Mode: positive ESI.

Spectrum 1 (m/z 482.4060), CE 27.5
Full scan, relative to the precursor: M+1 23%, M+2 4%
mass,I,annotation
57.0708,675,C4H9+
58.0741,110,
89.0604,754,
90.9774,84,
97.0075,121,
133.0863,1000,
149.1176,99,C7H17O3+
177.1124,294,
220.9353,75,
283.1758,290,C12H27O7+
306.8522,118,
314.1478,142,
370.2107,220,
426.2735,330,
Interpretation: Ion C25H56NO7+, likely [M+NH4]+ of C25H52O7; structure open. Class: Organooxygen compounds. A better scan would help confirm this. Estimated probability 0.84. RT 240 s.
Chance of each structure for C25H52O7 [M+NH4]+: CCCCCCCCCCCCCOCCOCCOCCOCCOCCOCCO 22% | CCCCCCCCCCCC(C)OCCOCCOCCOCCOCCOCCO (in silico) 6% | other 72%

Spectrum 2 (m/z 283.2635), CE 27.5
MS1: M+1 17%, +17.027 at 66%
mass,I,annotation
57.0707,161,C4H9+
71.0863,144,C5H11+
81.0706,268,C6H9+
83.0863,237,C6H11+
89.0604,215,
95.0862,458,C7H11+
97.0070,237,
97.1019,209,C7H13+
109.1016,265,C8H13+
121.1016,136,C9H13+
135.1172,215,C10H15+
164.9209,900,
166.9168,141,
283.2638,1000,precursor
Interpretation: Ion C18H35O2+, likely [M+H]+ of C18H34O2; structure open. Estimated probability 0.91. RT 241 s.

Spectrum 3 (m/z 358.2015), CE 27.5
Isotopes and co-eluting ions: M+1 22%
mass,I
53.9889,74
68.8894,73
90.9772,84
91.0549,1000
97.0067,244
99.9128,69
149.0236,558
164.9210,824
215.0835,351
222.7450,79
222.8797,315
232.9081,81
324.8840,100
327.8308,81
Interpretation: Tentative composition C21H28NO4+. A better scan would help confirm this. Much of the strong signal is not assigned to this ion. RT 240 s.

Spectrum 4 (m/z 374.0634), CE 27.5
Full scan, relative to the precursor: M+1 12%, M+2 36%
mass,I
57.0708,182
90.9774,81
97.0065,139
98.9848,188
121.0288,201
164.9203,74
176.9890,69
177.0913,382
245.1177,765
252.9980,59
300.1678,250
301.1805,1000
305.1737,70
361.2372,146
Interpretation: Likely inorganic or metal-containing ion. A better scan would help confirm this. Estimated probability 0.78. RT 243 s.

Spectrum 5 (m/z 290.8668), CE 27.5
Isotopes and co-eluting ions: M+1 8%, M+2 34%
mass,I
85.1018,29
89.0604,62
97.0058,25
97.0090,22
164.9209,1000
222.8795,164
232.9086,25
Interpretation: Likely inorganic or metal-containing ion. Estimated probability 0.80. RT 255 s.

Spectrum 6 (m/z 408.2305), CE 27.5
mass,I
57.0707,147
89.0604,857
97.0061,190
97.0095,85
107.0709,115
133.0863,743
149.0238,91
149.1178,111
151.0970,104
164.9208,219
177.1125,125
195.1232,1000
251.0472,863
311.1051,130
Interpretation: Small ions: 151.0970 C6H15O4+, 149.1178 C7H17O3+, 133.0863 C6H13O3+, 107.0709 C4H11O3+, 89.0604 C4H9O2+. Commonly read as 133.0863 (polyethylene glycol unit), 89.0604 (polyethylene glycol unit), though other structures fit. No confident formula. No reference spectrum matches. The spectrum may be mixed. RT 249 s.

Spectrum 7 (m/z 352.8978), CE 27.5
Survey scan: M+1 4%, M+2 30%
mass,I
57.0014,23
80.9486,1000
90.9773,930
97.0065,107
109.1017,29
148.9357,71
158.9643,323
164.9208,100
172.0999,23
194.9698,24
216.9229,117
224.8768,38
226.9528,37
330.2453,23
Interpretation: Likely inorganic or metal-containing ion. Estimated probability 0.80. RT 237 s.

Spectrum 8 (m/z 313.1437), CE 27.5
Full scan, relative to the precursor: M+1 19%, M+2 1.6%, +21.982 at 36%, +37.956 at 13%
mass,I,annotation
57.0708,33,
59.0501,40,
91.0549,1000,C7H7+
149.0237,316,C8H5O3+
159.0210,79,
191.0707,37,
209.0813,66,C11H13O4+
215.0835,79,
275.1410,33,
Interpretation: Likely Benzyl butyl phthalate, CCCCOC(=O)c1ccccc1C(=O)OCc1ccccc1 or a close isomer (C19H20O4, [M+H]+). Estimated probability 0.83. RT 242 s.
Chance of each structure for C19H20O4 [M+H]+: Benzyl butyl phthalate, CCCCOC(=O)c1ccccc1C(=O)OCc1ccccc1 83% | other 17%

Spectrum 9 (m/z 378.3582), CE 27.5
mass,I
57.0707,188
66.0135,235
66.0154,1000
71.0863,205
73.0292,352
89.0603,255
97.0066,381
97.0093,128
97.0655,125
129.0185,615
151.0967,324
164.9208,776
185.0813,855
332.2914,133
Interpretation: Tentative composition C21H48NO4+. The spectrum may be mixed. RT 242 s.

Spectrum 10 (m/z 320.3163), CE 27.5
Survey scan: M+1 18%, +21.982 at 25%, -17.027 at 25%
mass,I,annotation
57.0707,460,C4H9+
59.0499,354,C3H7O+
71.0863,927,C5H11+
73.0291,476,C3H5O2+
85.1019,425,C6H13+
89.0604,793,
97.0070,1000,
103.0398,496,
107.0709,688,C4H11O3+
111.1173,630,C8H15+
117.0552,708,
135.0656,677,
204.9137,406,
254.1062,306,
Interpretation: Tentative composition C18H42NO3+. Estimated probability 0.58. RT 244 s.
Chance of each structure for C18H38O3 [M+NH4]+: 2-(2-tetradecoxyethoxy)ethanol, CCCCCCCCCCCCCCOCCOCCO 21% | other 79%

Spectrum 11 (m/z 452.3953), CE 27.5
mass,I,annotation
89.0604,1000,
107.0708,137,C4H11O3+
133.0863,750,
145.1227,493,C8H17O2+
151.0970,93,C6H15O4+
155.0705,465,C8H11O3+
157.0864,93,C8H13O3+
163.1332,690,C8H19O3+
177.1126,118,
217.1075,216,
239.1494,346,C10H23O6+
255.1598,103,
261.1346,114,
317.1964,224,
Interpretation: Ion C24H54NO6+, likely [M+NH4]+ of C24H50O6; structure open. Estimated probability 0.79. The spectrum may be mixed. RT 246 s.
Chance of each structure for C24H50O6 [M+NH4]+: CCCCCCCCCCCCCCOCCOCCOCCOCCOCCO 20% | CCCCCCCCCCOCCOCCOCCOCCOCCOCCCC 9% | other 71%

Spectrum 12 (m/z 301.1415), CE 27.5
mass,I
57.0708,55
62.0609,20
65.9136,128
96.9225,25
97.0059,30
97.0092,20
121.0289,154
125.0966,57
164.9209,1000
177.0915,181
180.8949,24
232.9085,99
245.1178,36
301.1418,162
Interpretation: Composition C16H22NaO4+; not identified further. This ion alone may not settle the call. Much of the strong signal is not assigned to this ion. The spectrum may be mixed. RT 246 s.

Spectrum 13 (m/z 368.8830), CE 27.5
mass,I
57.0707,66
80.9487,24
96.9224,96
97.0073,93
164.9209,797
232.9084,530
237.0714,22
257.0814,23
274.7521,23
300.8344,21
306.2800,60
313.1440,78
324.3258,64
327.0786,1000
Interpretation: Likely inorganic or metal-containing ion. Estimated probability 0.80. The spectrum may be mixed. RT 242 s.

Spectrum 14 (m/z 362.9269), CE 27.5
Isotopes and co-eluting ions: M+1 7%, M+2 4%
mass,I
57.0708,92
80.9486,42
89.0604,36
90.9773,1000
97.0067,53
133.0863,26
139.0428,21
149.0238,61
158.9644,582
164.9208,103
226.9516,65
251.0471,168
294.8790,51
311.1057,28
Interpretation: Likely salt cluster ion: C5H5O10Na6+. Estimated probability 0.94. RT 245 s.

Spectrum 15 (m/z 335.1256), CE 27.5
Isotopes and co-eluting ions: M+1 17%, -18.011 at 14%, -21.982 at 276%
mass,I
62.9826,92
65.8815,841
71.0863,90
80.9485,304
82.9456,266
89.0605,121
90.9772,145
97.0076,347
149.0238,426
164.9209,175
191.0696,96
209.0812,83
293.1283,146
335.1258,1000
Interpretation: Composition C19H20NaO4+; not identified further. This ion alone may not settle the call. Much of the strong signal is not assigned to this ion. RT 255 s.

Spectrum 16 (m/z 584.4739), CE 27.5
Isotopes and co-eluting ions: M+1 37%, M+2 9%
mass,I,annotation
57.0707,164,C4H9+
71.0864,212,C5H11+
85.1019,128,C6H13+
89.0604,1000,C4H9O2+
97.0060,70,
97.0087,99,
107.0707,54,C4H11O3+
117.0913,61,C6H13O2+
131.1069,53,C7H15O2+
133.0863,867,C6H13O3+
149.1176,157,C7H17O3+
177.1128,183,C8H17O4+
300.1898,58,
432.3289,55,
Interpretation: [M+NH4]+ of C30H62O9; a weak lead is CCCCCCCCCCCCCCOCCOCCOCCOCCOCCOCCOCCOCCO or something close to it. Class: Organooxygen compounds. Estimated probability 0.58. RT 244 s.
Chance of each structure for C30H62O9 [M+NH4]+: CCCCCCCCCCCCCCOCCOCCOCCOCCOCCOCCOCCOCCO 58% | other 42%

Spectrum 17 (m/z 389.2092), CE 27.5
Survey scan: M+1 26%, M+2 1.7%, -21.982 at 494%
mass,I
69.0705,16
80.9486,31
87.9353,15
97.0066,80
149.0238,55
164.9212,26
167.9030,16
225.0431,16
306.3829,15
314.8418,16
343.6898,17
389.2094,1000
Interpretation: Composition C24H30NaO3+; not identified further. This ion alone may not settle the call. RT 256 s.

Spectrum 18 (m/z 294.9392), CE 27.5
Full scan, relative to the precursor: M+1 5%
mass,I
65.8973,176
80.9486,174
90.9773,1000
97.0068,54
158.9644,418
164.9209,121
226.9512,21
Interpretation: Likely inorganic or metal-containing ion. Estimated probability 0.80. RT 238 s.

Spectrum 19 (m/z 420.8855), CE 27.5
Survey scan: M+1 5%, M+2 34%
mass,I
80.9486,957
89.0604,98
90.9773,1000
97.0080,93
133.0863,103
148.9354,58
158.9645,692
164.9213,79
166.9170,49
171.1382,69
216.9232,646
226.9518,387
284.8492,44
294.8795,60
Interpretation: Likely inorganic or metal-containing ion. Estimated probability 0.80. RT 238 s.

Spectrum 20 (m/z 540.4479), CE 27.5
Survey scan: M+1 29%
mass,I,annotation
57.0707,139,C4H9+
71.0863,136,C5H11+
80.9486,54,
85.1019,102,C6H13+
89.0604,1000,
97.0073,163,
133.0863,953,
149.1175,105,C7H17O3+
164.9204,54,
177.1126,211,
278.8928,52,
306.8525,45,
327.2023,126,C14H31O8+
395.3706,57,
Interpretation: [M+NH4]+ of C28H58O8; a weak lead is CCCCCCCCCCCCCCOCCOCCOCCOCCOCCOCCOCCO or something close to it. Class: Organooxygen compounds. Estimated probability 0.51. RT 248 s.
Chance of each structure for C28H58O8 [M+NH4]+: CCCCCCCCCCCCCCOCCOCCOCCOCCOCCOCCOCCO 51% | other 49%

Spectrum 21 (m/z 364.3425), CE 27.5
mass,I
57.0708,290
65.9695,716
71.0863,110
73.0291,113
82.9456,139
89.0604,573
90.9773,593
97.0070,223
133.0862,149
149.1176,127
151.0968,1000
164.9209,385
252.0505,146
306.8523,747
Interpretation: [M+NH4]+ of C20H42O4; a weak lead is 2-[2-(2-tetradecoxyethoxy)ethoxy]ethanol, CCCCCCCCCCCCCCOCCOCCOCCO or something close to it. Much of the strong signal is not assigned to this ion. The spectrum may be mixed. RT 244 s.

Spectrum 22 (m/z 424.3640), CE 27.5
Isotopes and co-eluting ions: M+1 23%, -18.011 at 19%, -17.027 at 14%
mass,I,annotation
82.9457,109,
89.0604,963,
90.9773,495,
97.0069,199,
133.0863,1000,
149.1177,112,C7H17O3+
164.9209,227,
177.1128,189,
220.9351,542,
228.0622,71,
239.1495,541,C10H23O6+
288.9225,211,
294.8434,83,
306.8524,338,
Interpretation: [M+NH4]+ of C22H46O6; a weak lead is Laureth-5, CCCCCCCCCCCCOCCOCCOCCOCCOCCO or something close to it. Estimated probability 0.58. RT 242 s.
Chance of each structure for C22H46O6 [M+NH4]+: Laureth-5, CCCCCCCCCCCCOCCOCCOCCOCCOCCO 58% | CCCCCCCCCCC(C)OCCOCCOCCOCCOCCO 11% | other 31%

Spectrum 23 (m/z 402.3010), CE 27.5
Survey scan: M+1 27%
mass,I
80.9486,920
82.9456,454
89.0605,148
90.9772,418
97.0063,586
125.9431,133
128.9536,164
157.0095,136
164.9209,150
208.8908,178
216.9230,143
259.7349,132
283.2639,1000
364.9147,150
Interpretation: [M+H]+ of C25H39NO3; a weak lead is Cetilistat, CCCCCCCCCCCCCCCCOc1nc2ccc(C)cc2c(=O)o1 or something close to it. Much of the strong signal is not assigned to this ion. RT 246 s.

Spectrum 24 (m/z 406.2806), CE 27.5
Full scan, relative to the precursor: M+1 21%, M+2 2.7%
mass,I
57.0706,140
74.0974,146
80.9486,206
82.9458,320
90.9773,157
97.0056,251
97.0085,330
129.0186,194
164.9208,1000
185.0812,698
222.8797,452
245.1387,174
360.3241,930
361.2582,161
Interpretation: Tentative composition C20H40NO7+. A better scan would help confirm this. Much of the strong signal is not assigned to this ion. RT 241 s.

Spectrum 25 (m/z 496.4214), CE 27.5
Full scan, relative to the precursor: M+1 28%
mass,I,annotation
57.0708,162,C4H9+
65.9356,243,
71.0863,165,C5H11+
85.1019,161,C6H13+
89.0603,1000,
97.0074,111,
107.0707,101,C4H11O3+
133.0862,837,
149.1176,142,C7H17O3+
164.9206,83,
177.1124,341,
232.9084,99,
283.1759,168,C12H27O7+
292.8634,71,
Interpretation: Ion C26H58NO7+, likely [M+NH4]+ of C26H54O7; structure open. Estimated probability 0.90. RT 256 s.
Chance of each structure for C26H54O7 [M+NH4]+: 3,6,9,12,15,18-Hexaoxadotriacontan-1-ol, CCCCCCCCCCCCCCOCCOCCOCCOCCOCCOCCO 30% | CCCCCCCCCCCCC(C)OCCOCCOCCOCCOCCOCCO (in silico) 5% | other 65%

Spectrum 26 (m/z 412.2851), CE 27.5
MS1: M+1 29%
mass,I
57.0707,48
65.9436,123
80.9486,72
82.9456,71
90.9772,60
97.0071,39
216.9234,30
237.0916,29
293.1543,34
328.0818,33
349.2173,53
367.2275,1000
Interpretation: Mass differences fit C2H7N to 367.2275. Candidate ion formulas, none certain: C26H38NO3+ 0.28. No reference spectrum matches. RT 243 s.

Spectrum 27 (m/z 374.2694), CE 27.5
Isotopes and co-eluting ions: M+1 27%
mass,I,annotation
57.0708,194,C4H9+
97.0058,59,
97.0090,53,
98.9848,72,
121.0289,221,C7H5O2+
164.9209,127,
177.0915,524,C11H13O2+
245.1178,934,C15H17O3+
300.1684,64,
301.1805,1000,C19H25O3+
305.1756,63,
306.8524,103,
357.2430,55,C23H33O3+
361.2385,145,
Interpretation: Ion C23H36NO3+, likely [M+NH4]+ of C23H32O3; structure open. Estimated probability 0.71. RT 246 s.

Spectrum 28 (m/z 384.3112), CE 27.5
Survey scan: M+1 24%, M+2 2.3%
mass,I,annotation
57.0708,531,C4H9+
71.0864,1000,C5H11+
83.0863,75,C6H11+
85.1019,527,C6H13+
97.0065,141,
133.0652,166,C9H9O+
135.1173,80,C10H15+
149.0965,510,C10H13O+
164.9210,172,
177.0915,747,C11H13O2+
180.8948,139,
259.2068,123,
321.3165,102,
338.3430,166,
Interpretation: Tentative composition C22H42NO4+. Estimated probability 0.82. RT 239 s.

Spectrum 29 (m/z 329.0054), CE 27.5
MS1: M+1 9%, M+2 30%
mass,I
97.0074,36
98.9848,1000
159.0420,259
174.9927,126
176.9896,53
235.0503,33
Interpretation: Tentative composition C9H19Cl3O4P+. The selected precursor is its M+2 isotope peak. RT 254 s.

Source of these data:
Acquired on: Thermo Q Exactive Orbitrap
Run type: blank
Method: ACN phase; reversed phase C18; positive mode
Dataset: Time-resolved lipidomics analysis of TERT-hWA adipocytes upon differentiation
